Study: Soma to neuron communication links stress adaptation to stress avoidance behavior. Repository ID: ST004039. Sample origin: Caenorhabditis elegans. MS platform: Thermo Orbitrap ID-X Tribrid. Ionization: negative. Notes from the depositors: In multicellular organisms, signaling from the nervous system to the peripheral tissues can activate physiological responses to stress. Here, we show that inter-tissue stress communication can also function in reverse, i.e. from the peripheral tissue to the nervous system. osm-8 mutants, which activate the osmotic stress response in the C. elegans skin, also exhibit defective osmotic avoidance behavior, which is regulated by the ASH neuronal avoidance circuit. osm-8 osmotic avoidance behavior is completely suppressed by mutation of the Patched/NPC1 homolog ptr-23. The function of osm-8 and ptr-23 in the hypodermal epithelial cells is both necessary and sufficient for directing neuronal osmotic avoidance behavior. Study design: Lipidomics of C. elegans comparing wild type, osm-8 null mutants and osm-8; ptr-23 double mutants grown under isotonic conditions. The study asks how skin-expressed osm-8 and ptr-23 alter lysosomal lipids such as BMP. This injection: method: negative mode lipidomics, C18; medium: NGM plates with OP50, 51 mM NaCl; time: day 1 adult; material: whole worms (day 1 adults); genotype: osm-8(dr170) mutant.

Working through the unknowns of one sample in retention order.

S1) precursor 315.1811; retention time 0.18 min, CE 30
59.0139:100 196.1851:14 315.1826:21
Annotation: The ion is C16H27O6-. This scan alone may not settle the call. The spectrum may be mixed.
Annotated peaks: 59.0139: C2H3O2- | 315.1826: C16H27O6- precursor

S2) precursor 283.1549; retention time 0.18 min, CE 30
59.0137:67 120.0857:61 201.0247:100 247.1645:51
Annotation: Ion formula probably C15H23O5-. This scan alone may not settle the call. The spectrum may be mixed.

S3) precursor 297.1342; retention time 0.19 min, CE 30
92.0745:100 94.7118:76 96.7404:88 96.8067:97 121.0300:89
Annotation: Ion formula probably C15H21O6-. The spectrum may be mixed.
